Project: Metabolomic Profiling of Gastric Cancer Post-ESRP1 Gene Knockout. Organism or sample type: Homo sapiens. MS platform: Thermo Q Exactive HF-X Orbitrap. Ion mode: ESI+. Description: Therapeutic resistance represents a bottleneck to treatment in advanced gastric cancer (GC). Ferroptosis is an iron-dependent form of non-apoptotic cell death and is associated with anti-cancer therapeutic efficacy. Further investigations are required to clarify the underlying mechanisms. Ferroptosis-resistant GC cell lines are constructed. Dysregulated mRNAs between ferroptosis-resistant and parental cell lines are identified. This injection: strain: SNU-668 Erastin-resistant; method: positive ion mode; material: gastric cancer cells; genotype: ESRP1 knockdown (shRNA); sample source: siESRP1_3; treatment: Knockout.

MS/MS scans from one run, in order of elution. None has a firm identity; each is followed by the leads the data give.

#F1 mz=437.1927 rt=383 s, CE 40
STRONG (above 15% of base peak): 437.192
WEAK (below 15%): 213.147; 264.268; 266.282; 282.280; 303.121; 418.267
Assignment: Ion formula probably C24H30NaO6+. This scan alone may not settle the call.

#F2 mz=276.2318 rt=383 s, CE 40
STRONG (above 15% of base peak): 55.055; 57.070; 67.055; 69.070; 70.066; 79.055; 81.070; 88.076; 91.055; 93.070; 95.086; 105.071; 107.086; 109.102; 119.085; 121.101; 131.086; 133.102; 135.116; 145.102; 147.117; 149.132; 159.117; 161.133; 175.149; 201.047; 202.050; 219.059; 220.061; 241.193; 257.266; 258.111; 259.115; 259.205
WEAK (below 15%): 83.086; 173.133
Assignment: Losses from the precursor: NH3 to 259.205. Fragments with one fitting formula: 173.133 C13H17+, 161.133 C12H17+, 159.117 C12H15+, 149.132 C11H17+, 147.117 C11H15+, 133.102 C10H13+, 131.086 C10H11+, 119.085 C9H11+, 109.102 C8H13+, 107.086 C8H11+, 95.086 C7H11+, 93.070 C7H9+, 91.055 C7H7+, 88.076 C4H10NO+, 81.070 C6H9+, 79.055 C6H7+, 70.066 C4H8N+, 69.070 C5H9+, 67.055 C5H7+, 57.070 C4H9+, 55.055 C4H7+.

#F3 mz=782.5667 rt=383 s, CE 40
STRONG (above 15% of base peak): 57.070 [C4H9+]; 67.055 [C5H7+]; 71.074; 86.097 [C5H12N+]; 95.086 [C7H11+]; 124.999; 146.982 [C2H5NaO4P+]; 184.073; 599.500 [C37H68NaO4+]; 782.567 [precursor]
WEAK (below 15%): 55.055 [C4H7+]; 56.050 [C3H6N+]; 60.081; 69.070 [C5H9+]; 71.086 [C5H11+]; 79.055; 81.070 [C6H9+]; 83.086 [C6H11+]; 85.102 [C6H13+]; 87.100; 93.070 [C7H9+]; 97.102 [C7H13+]; 98.985; 107.086; 109.101 [C8H13+]; 121.102 [C9H13+]; 123.116; 135.117; 185.077; 186.077; 577.514; 600.495; 723.492 [C39H73NaO8P+ loss of C3H9N]; 724.487
Assignment: Likely formula C42H82NO8P ([M+Na]+, ion C42H82NNaO8P+). Class: Glycerophospholipids.

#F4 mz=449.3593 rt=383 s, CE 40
STRONG (above 15% of base peak): 449.360 [precursor]
WEAK (below 15%): 50.037; 337.235 [C18H34NaO4+]
Assignment: Likely formula C26H50O4 ([M+Na]+, ion C26H50NaO4+). Class: Fatty Acyls.
Ranked candidates for C26H50O4 [M+Na]+: 0.16 bis (2ethylhexyl) sebacate, CCCCC(CC)COC(=O)CCCCCCCCC(=O)OCC(CC)CCCC; 0.12 Dioctyl sebacate, CCCCCCCCOC(=O)CCCCCCCCC(=O)OCCCCCCCC; 0.07 bis(6-methylheptyl) decanedioate, CC(C)CCCCCOC(=O)CCCCCCCCC(=O)OCCCCCC(C)C; 0.65 not listed

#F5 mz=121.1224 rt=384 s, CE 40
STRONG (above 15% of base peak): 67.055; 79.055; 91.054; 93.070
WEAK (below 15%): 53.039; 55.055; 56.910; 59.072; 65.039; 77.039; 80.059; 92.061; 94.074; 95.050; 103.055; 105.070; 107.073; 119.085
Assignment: Unassigned.

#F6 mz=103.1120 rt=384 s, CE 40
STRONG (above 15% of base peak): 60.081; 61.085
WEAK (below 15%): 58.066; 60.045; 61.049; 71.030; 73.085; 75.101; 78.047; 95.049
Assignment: Ion formula probably C6H15O+. This ion alone may not settle the call. The spectrum may be mixed.

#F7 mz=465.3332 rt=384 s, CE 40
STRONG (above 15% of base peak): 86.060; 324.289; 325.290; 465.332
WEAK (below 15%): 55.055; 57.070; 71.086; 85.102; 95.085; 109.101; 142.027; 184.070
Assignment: The ion is C26H50KO4+. This ion alone may not settle the call. Some main peaks are unassigned, so the spectrum may be mixed.

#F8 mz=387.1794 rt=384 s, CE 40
STRONG (above 15% of base peak): 105.070 [C8H9+]
WEAK (below 15%): 79.055; 85.029; 106.073; 177.088
Assignment: Tentatively Cc1ccc(C2OC3COC(c4ccc(C)cc4)OC3C(C(O)CO)O2)cc1 (C22H26O6, [M+H]+).
Ranked candidates for C22H26O6 [M+H]+: 0.59 Cc1ccc(C2OC3COC(c4ccc(C)cc4)OC3C(C(O)CO)O2)cc1; 0.41 not listed
